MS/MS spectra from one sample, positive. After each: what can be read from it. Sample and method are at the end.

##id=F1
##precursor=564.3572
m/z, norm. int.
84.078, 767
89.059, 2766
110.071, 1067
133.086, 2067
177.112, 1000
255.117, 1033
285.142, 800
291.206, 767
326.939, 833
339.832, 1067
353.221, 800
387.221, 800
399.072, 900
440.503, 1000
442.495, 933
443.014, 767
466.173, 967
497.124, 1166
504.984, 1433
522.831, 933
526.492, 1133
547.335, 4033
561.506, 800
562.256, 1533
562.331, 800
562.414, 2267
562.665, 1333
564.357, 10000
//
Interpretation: Likely dodecaethylene glycol, OCCOCCOCCOCCOCCOCCOCCOCCOCCOCCOCCOCCO (C24H50O13, [M+NH4]+). RT = 2.1 min

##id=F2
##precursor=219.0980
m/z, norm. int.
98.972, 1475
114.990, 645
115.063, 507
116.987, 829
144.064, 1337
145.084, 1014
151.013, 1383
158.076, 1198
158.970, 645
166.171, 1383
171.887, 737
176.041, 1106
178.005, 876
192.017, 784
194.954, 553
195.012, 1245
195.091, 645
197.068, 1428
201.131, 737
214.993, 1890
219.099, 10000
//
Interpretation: Tentative composition C11H16NaO3+. This scan alone may not settle the call. RT = 2.2 min

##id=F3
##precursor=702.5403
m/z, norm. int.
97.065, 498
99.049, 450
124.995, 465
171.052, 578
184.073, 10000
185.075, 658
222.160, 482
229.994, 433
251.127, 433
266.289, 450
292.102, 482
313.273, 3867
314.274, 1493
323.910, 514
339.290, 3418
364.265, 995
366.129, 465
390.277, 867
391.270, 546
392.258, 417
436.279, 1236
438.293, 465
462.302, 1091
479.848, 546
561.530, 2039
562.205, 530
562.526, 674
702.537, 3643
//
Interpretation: Tentative composition C39H77NO7P+. Confidence 0.74. RT = 8.9 min.
Assigned peaks: 97.065: C6H9O+; 184.073: C5H15NO4P+; 251.127: C14H19O4+; 313.273: C19H37O3+; 339.290: C21H39O3+; 364.265: C25H34NO+; 390.277: C20H41NO4P+; 392.258: C19H39NO5P+; 436.279: C21H43NO6P+; 702.537: C39H77NO7P+ precursor

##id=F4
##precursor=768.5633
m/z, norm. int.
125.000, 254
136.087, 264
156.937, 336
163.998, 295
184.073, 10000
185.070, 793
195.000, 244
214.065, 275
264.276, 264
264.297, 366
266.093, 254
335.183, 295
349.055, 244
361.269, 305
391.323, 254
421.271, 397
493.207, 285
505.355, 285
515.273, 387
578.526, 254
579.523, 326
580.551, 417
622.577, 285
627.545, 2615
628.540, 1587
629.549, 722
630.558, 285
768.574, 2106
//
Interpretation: Tentative composition C42H79N3O7P+. Confidence 0.61. RT = 8.9 min.
Assigned peaks: 184.073: C5H15NO4P+; 627.545: C40H71N2O3+ loss of C2H8NO4P

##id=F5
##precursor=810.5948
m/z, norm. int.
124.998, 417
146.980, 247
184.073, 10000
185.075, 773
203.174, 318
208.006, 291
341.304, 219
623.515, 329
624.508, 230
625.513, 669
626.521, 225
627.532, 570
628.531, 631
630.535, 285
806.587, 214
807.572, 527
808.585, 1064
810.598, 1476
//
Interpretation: Ion C46H85NO8P+, likely [M+H]+ of C46H84NO8P; structure open. Likely class: Glycerophospholipids. Confidence 0.90. RT = 8.9 min.
Assigned peaks: 184.073: C5H15NO4P+; 627.532: C41H71O4+ loss of C5H14NO4P; 628.531: C40H70NO4+ loss of C6H15O4P; 810.598: C46H85NO8P+ precursor

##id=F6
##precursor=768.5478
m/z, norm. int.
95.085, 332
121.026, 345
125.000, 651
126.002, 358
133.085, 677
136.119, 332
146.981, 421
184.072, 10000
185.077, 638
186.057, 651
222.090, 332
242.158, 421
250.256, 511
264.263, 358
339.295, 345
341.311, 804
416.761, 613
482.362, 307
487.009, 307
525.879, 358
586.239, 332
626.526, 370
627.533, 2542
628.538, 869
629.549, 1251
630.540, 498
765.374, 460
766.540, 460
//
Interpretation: Tentative composition C43H79NO8P+. Confidence 0.74. RT = 8.9 min.
Assigned peaks: 125.000: C2H6O4P+; 184.072: C5H15NO4P+; 627.533: C41H71O4+ loss of C2H8NO4P; 629.549: C41H73O4+ loss of C2H6NO4P

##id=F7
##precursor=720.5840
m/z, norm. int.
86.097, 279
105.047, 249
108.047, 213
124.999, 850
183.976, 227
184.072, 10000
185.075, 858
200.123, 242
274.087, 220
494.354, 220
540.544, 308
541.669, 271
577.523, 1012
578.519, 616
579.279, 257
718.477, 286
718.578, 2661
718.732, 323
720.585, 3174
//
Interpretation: Probably PC O-32:0, C40H82NO7P, as [M+H]+. Confidence 0.84. RT = 9.7 min.
Assigned peaks: 124.999: C2H6O4P+; 184.072: C5H15NO4P+; 720.585: C40H83NO7P+ precursor

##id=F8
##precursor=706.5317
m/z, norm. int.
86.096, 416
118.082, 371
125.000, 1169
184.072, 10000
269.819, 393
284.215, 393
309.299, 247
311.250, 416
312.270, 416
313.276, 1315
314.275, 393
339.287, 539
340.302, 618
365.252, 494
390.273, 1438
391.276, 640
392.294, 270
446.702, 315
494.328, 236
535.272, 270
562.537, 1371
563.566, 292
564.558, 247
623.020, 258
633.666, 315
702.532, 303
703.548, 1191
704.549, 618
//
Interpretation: A weak lead: PC 30:0, C38H76NO8P, [M+H]+. This scan alone may not settle the call. Confidence 0.56. RT = 9.8 min.
Assigned peaks: 86.096: C5H12N+; 125.000: C2H6O4P+; 184.072: C5H15NO4P+; 312.270: C22H34N+; 339.287: C21H39O3+; 390.273: C20H41NO4P+

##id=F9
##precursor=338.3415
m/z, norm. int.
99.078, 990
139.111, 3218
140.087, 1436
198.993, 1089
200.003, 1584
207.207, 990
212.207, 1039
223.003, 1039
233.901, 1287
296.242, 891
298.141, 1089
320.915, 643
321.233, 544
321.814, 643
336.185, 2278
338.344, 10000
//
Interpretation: Tentative composition C22H44NO+. RT = 10.1 min

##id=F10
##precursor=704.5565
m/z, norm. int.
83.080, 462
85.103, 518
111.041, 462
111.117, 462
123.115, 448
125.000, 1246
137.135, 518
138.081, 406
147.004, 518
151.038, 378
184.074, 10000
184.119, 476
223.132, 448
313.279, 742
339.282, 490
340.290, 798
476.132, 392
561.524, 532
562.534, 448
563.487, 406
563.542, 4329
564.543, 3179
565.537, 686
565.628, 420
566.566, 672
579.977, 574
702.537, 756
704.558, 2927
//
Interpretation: Tentative composition C39H79NO7P+. Confidence 0.79. RT = 10.7 min.
Assigned peaks: 111.117: C8H15+; 123.115: C9H15+; 125.000: C2H6O4P+; 147.004: CH8O6P+; 223.132: C13H19O3+; 561.524: C37H69O3+ loss of C2H10NO4P; 562.534: C33H73NO3P+ loss of C6H6O4; 563.542: C37H71O3+ loss of C2H8NO4P; 704.558: C39H79NO7P+ precursor

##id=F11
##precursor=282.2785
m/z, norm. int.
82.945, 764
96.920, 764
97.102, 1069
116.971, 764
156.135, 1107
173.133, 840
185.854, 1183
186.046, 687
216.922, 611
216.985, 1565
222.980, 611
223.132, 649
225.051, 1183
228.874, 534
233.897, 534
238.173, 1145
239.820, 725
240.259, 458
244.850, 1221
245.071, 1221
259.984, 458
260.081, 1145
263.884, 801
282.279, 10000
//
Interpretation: Tentative composition C18H36NO+. RT = 12.7 min

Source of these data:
MS platform: maXis
This injection: run type: blank
Dataset: CalTech murine model autism study
Tags: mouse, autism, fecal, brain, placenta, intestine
